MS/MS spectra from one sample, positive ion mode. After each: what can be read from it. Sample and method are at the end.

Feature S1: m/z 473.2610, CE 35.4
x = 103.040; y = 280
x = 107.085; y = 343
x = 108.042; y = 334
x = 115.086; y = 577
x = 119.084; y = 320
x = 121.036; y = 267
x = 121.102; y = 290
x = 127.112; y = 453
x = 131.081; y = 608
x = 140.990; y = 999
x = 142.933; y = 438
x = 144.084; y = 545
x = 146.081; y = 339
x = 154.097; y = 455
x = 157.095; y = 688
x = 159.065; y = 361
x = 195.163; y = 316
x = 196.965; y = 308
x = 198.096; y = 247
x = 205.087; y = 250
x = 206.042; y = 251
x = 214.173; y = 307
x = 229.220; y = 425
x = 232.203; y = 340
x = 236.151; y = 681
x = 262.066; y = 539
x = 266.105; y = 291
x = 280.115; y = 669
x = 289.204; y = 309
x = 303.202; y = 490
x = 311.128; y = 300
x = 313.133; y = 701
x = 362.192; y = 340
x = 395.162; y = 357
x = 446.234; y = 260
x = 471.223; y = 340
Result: Fragments with one fitting formula: 159.065 C8H7N4+, 115.086 C5H11N2O+. Elutes at 22.8 min.

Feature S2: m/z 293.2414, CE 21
x = 102.089; y = 122; assignment = C5H12NO+
x = 113.070; y = 25
x = 142.121; y = 133; assignment = C8H16NO+
x = 157.096; y = 34
x = 160.131; y = 999; assignment = C8H18NO2+
x = 161.135; y = 35
Result: Tentatively Edetol, CC(O)CN(CCN(CC(C)O)CC(C)O)CC(C)O (C14H32N2O4, [M+H]+). The call may need more than this one scan. Estimated probability 0.59. Elutes at 23.0 min.
Ranked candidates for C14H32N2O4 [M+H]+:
  Edetol, CC(O)CN(CCN(CC(C)O)CC(C)O)CC(C)O 59%
  none of these 41%

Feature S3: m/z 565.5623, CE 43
x = 105.069; y = 24
x = 113.103; y = 29
x = 127.085; y = 21
x = 169.097; y = 23
x = 184.131; y = 26
x = 266.105; y = 46
x = 281.294; y = 98
x = 282.277; y = 994; assignment = C18H36NO+
x = 283.171; y = 22
x = 283.278; y = 86
x = 299.303; y = 40
x = 309.323; y = 85; assignment = C20H41N2+
x = 310.308; y = 999; assignment = C20H40NO+
x = 311.312; y = 35
Result: Likely N-[2-(hexadecanoylamino)ethyl]octadecanamide, CCCCCCCCCCCCCCCCCC(=O)NCCNC(=O)CCCCCCCCCCCCCCC or a close isomer (C36H72N2O2, [M+H]+). Estimated probability 0.72. Elutes at 22.9 min.
Ranked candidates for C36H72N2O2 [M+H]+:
  N-[2-(hexadecanoylamino)ethyl]octadecanamide, CCCCCCCCCCCCCCCCCC(=O)NCCNC(=O)CCCCCCCCCCCCCCC 72%
  none of these 28%

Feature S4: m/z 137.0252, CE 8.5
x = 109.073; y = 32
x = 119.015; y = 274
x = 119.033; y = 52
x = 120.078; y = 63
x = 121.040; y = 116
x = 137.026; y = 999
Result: Neutral losses: H2O to 119.015. Elutes at 22.9 min.

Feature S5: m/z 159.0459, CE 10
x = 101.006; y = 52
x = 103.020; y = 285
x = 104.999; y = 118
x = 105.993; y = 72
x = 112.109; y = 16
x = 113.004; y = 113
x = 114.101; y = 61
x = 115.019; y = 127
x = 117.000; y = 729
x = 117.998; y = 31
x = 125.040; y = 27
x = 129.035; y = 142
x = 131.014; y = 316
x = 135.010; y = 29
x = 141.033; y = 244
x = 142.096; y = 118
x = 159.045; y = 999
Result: Neutral losses: C2H4 to 131.014, CH2O to 129.035, C3H6 to 117.000, C2H6O to 113.004. Elutes at 23.0 min.

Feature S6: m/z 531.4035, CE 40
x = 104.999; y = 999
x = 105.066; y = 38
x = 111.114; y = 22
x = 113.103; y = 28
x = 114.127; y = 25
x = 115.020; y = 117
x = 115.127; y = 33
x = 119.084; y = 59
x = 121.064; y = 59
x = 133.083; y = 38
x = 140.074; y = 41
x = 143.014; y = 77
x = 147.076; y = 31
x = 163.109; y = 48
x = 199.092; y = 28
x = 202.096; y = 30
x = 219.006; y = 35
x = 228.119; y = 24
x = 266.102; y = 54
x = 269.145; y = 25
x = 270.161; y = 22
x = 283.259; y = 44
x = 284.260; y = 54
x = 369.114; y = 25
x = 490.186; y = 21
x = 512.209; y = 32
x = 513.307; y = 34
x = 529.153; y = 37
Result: Fragments with one fitting formula: 121.064 C8H9O+, 119.084 C9H11+. Elutes at 23.0 min.

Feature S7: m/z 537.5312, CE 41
x = 281.293; y = 119; assignment = C18H37N2+
x = 282.277; y = 999; assignment = C18H36NO+
x = 283.282; y = 62
Result: Tentatively N-[2-(hexadecanoylamino)ethyl]hexadecanamide, CCCCCCCCCCCCCCCC(=O)NCCNC(=O)CCCCCCCCCCCCCCC or a related isomer (C34H68N2O2, [M+H]+). Likely class: Fatty Acyls. Estimated probability 0.66. Elutes at 22.7 min.
Ranked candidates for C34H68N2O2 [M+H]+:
  N-[2-(hexadecanoylamino)ethyl]hexadecanamide, CCCCCCCCCCCCCCCC(=O)NCCNC(=O)CCCCCCCCCCCCCCC 66%
  none of these 34%

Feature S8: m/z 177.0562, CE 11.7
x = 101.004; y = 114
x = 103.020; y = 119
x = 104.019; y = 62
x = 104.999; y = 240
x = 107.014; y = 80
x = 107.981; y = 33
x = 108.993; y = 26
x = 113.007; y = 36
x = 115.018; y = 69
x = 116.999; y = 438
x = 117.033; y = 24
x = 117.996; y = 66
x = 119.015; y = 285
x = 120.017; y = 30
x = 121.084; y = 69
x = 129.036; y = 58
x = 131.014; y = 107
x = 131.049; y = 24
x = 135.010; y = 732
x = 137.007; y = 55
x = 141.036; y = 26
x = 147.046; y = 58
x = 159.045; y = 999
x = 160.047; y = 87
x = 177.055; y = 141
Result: Probably not a sample metabolite as such: aluminium adduct ion, AlC5H12NO4+. Estimated probability 0.73. Elutes at 22.9 min.

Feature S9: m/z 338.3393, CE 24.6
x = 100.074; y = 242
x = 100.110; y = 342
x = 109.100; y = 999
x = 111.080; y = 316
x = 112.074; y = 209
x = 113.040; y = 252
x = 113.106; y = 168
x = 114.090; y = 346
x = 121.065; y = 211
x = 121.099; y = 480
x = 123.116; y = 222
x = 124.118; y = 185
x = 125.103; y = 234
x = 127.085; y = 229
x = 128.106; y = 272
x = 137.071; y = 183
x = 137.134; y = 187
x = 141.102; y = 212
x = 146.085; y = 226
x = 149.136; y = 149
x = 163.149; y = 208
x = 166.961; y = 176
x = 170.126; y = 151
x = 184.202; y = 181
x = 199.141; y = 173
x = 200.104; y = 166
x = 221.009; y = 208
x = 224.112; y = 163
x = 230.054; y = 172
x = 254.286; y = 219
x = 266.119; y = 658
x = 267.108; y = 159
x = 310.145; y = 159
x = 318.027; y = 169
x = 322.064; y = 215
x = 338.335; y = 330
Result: Ion formula probably C22H44NO+. Some main peaks are unassigned, so the spectrum may be mixed. Elutes at 22.8 min.

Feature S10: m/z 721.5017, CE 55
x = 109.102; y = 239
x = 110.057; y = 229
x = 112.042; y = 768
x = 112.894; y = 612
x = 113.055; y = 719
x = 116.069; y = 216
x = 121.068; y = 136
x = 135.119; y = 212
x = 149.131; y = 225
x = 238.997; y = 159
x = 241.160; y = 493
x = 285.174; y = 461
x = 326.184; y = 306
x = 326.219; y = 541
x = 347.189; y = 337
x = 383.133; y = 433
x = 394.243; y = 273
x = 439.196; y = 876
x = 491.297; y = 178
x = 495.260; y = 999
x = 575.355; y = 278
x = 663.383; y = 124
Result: Fragments with one fitting formula: 149.131 C11H17+, 116.069 C5H10NO2+. Elutes at 22.9 min.

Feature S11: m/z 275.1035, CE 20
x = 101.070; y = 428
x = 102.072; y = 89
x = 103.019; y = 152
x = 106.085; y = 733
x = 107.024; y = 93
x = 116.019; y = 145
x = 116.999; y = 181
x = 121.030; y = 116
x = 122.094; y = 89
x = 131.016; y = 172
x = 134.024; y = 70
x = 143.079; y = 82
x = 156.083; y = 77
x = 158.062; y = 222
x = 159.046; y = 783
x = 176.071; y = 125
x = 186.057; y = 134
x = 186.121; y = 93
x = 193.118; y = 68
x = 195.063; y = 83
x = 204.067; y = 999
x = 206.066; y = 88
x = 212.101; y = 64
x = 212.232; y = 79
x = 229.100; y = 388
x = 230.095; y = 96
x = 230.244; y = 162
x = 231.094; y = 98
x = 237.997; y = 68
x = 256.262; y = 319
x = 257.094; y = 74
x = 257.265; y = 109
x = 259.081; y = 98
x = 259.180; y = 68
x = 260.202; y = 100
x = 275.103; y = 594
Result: Fragments with one fitting formula: 106.085 C4H12NO2+, 101.070 C4H9N2O+. Elutes at 22.9 min.

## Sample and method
Sample origin: Homo sapiens
Acquired on: Agilent 6550 QTOF
This injection: material: follicular fluid; clinical group: unexplained infertility; method: HILIC positive mode; fertility status: UI; sample source: Follicular fluid
Study: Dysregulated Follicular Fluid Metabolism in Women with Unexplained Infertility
